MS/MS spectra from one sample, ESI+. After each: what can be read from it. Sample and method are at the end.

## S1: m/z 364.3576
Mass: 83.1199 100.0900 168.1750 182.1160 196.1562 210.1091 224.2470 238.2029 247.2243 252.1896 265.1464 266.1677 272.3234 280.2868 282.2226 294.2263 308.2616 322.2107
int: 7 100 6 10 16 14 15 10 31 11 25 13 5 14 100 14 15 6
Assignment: Best ion formula, uncertain: C24H46NO+. A better scan would help confirm this. Much of the strong signal is not assigned to this ion. Observed at 779 s.

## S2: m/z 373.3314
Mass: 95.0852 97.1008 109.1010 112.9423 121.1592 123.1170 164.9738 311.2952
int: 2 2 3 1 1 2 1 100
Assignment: Tentatively 2-(2-hydroxyethoxy)ethyl octadecanoate, CCCCCCCCCCCCCCCCCC(=O)OCCOCCO or a related isomer (C22H44O4, [M+H]+). Likely class: Fatty Acyls. Observed at 781 s.
Structure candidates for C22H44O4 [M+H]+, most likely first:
  2-(2-hydroxyethoxy)ethyl octadecanoate, CCCCCCCCCCCCCCCCCC(=O)OCCOCCO (60%)
  2-(2-hydroxyethoxy)ethyl 16-methylheptadecanoate, CC(C)CCCCCCCCCCCCCCC(=O)OCCOCCO (6%)
  not listed (34%)
Peak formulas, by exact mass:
  311.2952 C20H39O2+ (C2H6O2 lost)

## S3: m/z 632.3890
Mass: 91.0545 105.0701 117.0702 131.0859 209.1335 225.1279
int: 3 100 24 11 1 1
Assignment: Low-mass fragments fit 131.0859 C10H11+, 117.0702 C9H9+, 105.0701 C8H9+. Candidate ion formulas, none certain: C46H50NO+ (score 0.28, explains 100%). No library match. Observed at 788 s.

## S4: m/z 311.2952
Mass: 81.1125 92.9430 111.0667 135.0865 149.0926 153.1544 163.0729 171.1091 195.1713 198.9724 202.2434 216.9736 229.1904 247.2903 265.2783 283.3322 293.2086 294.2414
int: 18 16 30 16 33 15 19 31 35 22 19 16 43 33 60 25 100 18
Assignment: Best ion formula, uncertain: C20H39O2+. Much of the strong signal is not assigned to this ion. Observed at 793 s.

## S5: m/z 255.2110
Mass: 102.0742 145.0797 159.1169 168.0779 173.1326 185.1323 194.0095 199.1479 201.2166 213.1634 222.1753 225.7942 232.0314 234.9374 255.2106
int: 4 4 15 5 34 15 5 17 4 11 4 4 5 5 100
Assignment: Best ion formula, uncertain: C19H27+. Observed at 794 s.
Peak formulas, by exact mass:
  255.2106 precursor
  213.1634 C16H21+ (C3H6 lost)
  199.1479 C15H19+ (C4H8 lost)
  185.1323 C14H17+ (C5H10 lost)
  173.1326 C13H17+ (C6H10 lost)
  159.1169 C12H15+ (C7H12 lost)

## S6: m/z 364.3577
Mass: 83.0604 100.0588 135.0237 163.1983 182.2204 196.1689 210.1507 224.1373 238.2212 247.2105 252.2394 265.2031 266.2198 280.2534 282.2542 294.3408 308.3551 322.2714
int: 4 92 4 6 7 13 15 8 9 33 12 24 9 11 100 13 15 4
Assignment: Best ion formula, uncertain: C24H46NO+. A better scan would help confirm this. Much of the strong signal is not assigned to this ion. Observed at 796 s.

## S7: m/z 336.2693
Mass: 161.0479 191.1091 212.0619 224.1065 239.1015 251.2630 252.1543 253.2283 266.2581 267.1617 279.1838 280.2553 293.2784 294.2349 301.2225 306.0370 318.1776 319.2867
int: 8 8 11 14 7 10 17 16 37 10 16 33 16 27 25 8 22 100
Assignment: Best ion formula, uncertain: C24H34N+. A better scan would help confirm this. Much of the strong signal is not assigned to this ion. Observed at 802 s.

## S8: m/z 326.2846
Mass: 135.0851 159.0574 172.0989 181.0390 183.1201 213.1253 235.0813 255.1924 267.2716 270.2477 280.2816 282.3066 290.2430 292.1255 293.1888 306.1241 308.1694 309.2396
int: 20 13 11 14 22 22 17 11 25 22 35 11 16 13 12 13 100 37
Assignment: Best ion formula, uncertain: C23H36N+. A better scan would help confirm this. Much of the strong signal is not assigned to this ion. Observed at 804 s.

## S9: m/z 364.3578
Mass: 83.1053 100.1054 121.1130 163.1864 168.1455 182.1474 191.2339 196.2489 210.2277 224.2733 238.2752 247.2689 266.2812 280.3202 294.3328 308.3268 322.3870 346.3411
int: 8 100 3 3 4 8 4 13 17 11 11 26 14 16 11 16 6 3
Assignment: Best ion formula, uncertain: C24H46NO+. A better scan would help confirm this. Much of the strong signal is not assigned to this ion. Observed at 806 s.

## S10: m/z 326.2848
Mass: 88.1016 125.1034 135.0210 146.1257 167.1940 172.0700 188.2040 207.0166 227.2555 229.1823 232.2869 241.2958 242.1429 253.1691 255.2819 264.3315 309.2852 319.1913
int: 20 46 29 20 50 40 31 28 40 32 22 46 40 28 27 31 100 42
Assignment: Best ion formula, uncertain: C23H36N+. A better scan would help confirm this. Much of the strong signal is not assigned to this ion. Observed at 813 s.

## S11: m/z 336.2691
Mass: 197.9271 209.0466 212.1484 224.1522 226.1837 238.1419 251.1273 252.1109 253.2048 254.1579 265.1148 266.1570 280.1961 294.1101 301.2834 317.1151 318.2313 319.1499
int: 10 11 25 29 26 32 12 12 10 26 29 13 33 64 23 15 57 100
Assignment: Best ion formula, uncertain: C24H34N+. Much of the strong signal is not assigned to this ion. Observed at 814 s.

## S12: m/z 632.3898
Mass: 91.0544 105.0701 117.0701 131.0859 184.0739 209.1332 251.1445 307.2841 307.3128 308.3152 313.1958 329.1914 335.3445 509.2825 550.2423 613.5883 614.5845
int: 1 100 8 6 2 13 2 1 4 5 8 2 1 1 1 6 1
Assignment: Low-mass fragments fit 131.0859 C10H11+, 117.0701 C9H9+, 105.0701 C8H9+. No confident formula. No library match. Observed at 819 s.

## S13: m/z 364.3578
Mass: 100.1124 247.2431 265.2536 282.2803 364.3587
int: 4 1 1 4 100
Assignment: Ion C24H46NO+, likely [M+H]+ of C24H45NO; structure open. Observed at 825 s.
Peak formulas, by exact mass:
  364.3587 precursor
  282.2803 C18H36NO+ (C6H10 lost)
  265.2536 C18H33O+ (C6H13N lost)
  247.2431 C18H31+
  100.1124 C6H14N+

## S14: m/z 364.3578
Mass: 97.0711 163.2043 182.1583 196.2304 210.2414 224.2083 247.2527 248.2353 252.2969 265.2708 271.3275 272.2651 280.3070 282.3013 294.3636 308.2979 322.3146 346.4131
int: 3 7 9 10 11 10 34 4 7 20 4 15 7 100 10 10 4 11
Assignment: Composition C24H46NO+; not identified further. A better scan would help confirm this. Much of the strong signal is not assigned to this ion. Observed at 825 s.

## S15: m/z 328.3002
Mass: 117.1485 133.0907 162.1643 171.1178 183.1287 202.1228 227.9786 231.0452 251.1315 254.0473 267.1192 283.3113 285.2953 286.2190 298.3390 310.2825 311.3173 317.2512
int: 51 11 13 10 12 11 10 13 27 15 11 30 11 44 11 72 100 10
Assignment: Losses from the precursor: HNCO to 285.2953. Low-mass fragments fit 171.1178 C13H15+. No confident formula. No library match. Observed at 836 s.

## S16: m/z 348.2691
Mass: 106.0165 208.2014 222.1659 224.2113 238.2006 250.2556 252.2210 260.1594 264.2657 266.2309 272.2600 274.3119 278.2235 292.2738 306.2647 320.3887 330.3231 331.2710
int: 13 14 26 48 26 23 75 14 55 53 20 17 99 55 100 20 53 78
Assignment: Composition C25H34N+; not identified further. A better scan would help confirm this. Much of the strong signal is not assigned to this ion. Observed at 839 s.

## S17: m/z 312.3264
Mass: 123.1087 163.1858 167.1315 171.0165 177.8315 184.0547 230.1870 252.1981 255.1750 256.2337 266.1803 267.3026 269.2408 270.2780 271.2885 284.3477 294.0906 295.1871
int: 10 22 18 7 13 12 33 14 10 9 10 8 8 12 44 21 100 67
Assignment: Best ion formula, uncertain: C20H42NO+. A better scan would help confirm this. Much of the strong signal is not assigned to this ion. Observed at 840 s.

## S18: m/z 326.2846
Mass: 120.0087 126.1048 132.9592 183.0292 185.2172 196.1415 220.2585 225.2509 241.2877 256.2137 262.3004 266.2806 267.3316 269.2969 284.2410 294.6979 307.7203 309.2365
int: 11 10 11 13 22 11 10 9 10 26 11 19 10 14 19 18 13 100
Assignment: Best ion formula, uncertain: C23H36N+. A better scan would help confirm this. Much of the strong signal is not assigned to this ion. Observed at 842 s.

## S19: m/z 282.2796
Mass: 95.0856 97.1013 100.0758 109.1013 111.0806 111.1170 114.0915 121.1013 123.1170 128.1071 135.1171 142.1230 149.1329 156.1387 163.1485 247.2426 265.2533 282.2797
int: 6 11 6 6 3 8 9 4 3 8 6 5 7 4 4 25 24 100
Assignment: A weak lead: FA 18:1 amide, C18H35NO, [M+H]+. Observed at 845 s.
Peak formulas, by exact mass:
  282.2797 precursor
  265.2533 C18H33O+ (NH3 lost)
  247.2426 C18H31+ (H2O + NH3 lost)
  156.1387 C9H18NO+
  149.1329 C11H17+
  142.1230 C8H16NO+
  135.1171 C10H15+
  128.1071 C7H14NO+
  123.1170 C9H15+
  121.1013 C9H13+
  114.0915 C6H12NO+
  111.1170 C8H15+
  111.0806 C7H11O+
  109.1013 C8H13+
  100.0758 C5H10NO+
  97.1013 C7H13+
  95.0856 C7H11+

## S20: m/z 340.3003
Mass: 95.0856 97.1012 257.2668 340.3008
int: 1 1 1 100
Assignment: Best ion formula, uncertain: C24H38N+. A better scan would help confirm this. Observed at 846 s.
Peak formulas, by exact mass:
  340.3008 precursor
  97.1012 C7H13+
  95.0856 C7H11+

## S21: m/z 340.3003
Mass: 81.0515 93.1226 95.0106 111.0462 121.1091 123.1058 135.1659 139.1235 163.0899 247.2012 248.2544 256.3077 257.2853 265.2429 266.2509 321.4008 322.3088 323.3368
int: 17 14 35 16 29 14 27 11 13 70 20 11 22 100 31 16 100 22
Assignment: Best ion formula, uncertain: C24H38N+. A better scan would help confirm this. Much of the strong signal is not assigned to this ion. Observed at 846 s.

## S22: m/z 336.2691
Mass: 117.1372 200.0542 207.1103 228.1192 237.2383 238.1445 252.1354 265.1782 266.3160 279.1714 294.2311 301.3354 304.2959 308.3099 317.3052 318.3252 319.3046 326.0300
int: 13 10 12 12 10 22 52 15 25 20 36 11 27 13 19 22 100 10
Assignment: Composition C24H34N+; not identified further. A better scan would help confirm this. Much of the strong signal is not assigned to this ion. Observed at 848 s.

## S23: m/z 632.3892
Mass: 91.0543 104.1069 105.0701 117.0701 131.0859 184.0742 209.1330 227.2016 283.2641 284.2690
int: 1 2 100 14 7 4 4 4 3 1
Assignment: Low-mass fragments fit 131.0859 C10H11+, 117.0701 C9H9+, 105.0701 C8H9+. No confident formula. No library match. Observed at 852 s.

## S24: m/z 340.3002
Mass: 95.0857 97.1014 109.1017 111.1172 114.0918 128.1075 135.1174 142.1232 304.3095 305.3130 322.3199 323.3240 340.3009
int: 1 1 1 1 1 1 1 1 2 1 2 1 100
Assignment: Best ion formula, uncertain: C24H38N+. A better scan would help confirm this. Observed at 855 s.

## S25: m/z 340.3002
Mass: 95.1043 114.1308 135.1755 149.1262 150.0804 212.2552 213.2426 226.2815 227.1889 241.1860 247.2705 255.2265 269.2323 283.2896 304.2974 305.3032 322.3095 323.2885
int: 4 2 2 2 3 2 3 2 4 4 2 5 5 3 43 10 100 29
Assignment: Best ion formula, uncertain: C24H38N+. A better scan would help confirm this. Much of the strong signal is not assigned to this ion. Observed at 855 s.

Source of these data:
Species: Homo sapiens
Instrument: LTQ Orbitrap Velos
Study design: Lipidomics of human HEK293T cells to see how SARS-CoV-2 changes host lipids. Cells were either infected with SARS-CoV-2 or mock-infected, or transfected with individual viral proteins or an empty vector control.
Run details: material: cells; treatment: SARS-CoV-2 infection (USA-WA1/2020); strain: HEK293T-ACE2
Project: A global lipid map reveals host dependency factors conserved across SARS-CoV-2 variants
Tags: SARS-CoV-2, coronavirus, COVID-19, lipidomics, triacylglycerol, lipid droplets
